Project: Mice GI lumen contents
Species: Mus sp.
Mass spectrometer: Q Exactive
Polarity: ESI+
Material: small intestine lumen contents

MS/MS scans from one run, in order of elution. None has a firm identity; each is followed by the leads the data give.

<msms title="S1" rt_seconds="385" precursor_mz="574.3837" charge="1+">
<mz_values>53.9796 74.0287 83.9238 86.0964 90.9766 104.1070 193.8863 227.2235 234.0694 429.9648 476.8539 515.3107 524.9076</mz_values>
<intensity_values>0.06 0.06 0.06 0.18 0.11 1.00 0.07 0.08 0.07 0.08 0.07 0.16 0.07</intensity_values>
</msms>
Probably PC O-20:0, C28H58NO7P, as [M+Na]+. This ion alone may not settle the call. Estimated probability 0.78.
Annotated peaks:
- 515.3107 C25H49NaO7P+ (loss of C3H9N)
- 104.1070 C5H14NO+
- 86.0964 C5H12N+

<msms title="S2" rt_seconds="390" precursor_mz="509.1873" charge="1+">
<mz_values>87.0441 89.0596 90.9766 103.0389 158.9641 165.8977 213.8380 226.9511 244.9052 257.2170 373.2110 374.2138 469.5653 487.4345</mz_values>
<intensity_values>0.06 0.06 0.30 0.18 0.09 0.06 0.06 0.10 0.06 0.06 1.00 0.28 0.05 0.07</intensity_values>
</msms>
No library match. No confident formula. Low-mass fragments fit 103.0389 C4H7O3+, 89.0596 C4H9O2+, 87.0441 C4H7O2+.

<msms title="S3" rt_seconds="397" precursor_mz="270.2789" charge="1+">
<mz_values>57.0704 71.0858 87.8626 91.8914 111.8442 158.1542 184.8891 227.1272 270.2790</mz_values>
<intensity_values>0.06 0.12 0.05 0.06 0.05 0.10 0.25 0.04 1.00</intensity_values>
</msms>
C17H36NO+; most likely C17H35NO as [M+H]+. No structure assigned.

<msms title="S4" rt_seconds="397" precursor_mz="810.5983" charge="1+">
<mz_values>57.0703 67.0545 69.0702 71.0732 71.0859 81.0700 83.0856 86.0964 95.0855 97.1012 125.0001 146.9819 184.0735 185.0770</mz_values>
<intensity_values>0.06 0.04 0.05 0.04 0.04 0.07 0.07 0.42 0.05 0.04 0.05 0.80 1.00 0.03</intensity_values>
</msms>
C46H85NO8P+; most likely C46H84NO8P as [M+H]+. No structure assigned. Class: Glycerophospholipids. This scan alone may not settle the call. Estimated probability 0.85.
Annotated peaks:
- 184.0735 C5H15NO4P+
- 125.0001 C2H6O4P+
- 95.0855 C7H11+
- 86.0964 C5H12N+
- 83.0856 C6H11+
- 81.0700 C6H9+
- 71.0859 C5H11+
- 69.0702 C5H9+
- 57.0703 C4H9+

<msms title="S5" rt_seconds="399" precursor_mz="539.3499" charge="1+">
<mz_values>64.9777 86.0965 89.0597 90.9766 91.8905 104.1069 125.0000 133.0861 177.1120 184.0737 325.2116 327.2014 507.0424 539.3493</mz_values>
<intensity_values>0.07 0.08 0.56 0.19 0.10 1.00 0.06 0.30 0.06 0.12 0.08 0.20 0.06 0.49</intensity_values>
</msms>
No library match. No confident formula. Low-mass fragments fit 133.0861 C6H13O3+, 104.1069 C5H14NO+, 89.0597 C4H9O2+, 86.0965 C5H12N+.

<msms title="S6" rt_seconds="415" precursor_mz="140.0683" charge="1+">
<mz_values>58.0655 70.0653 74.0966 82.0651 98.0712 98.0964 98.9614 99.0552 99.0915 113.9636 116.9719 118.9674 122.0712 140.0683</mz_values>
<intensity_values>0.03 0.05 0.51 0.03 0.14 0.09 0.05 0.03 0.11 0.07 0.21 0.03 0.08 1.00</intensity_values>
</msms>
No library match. No confident formula. Low-mass fragments fit 99.0552 C4H7N2O+, 98.0712 C4H8N3+, 70.0653 C4H8N+, 58.0655 C3H8N+.

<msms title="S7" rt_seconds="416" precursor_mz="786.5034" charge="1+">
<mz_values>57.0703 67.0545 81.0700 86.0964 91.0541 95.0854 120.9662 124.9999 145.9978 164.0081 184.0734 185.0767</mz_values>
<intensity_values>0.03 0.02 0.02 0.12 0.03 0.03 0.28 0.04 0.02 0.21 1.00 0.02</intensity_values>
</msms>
Tentative composition C43H74NNaO8P+. Estimated probability 0.77.
Annotated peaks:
- 164.0081 C2H8NNaO4P+
- 86.0964 C5H12N+

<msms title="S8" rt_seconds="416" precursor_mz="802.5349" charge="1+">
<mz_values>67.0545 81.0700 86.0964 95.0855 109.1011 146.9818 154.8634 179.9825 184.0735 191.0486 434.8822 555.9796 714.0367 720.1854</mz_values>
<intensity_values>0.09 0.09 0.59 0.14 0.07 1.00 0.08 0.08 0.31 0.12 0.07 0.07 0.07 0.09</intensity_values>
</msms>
C44H78NNaO8P+; most likely C44H78NO8P as [M+Na]+. No structure assigned. Estimated probability 0.84.
Annotated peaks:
- 179.9825 C5H4NNaO3P+
- 146.9818 C2H5NaO4P+
- 109.1011 C8H13+
- 95.0855 C7H11+
- 86.0964 C5H12N+
- 81.0700 C6H9+
- 67.0545 C5H7+
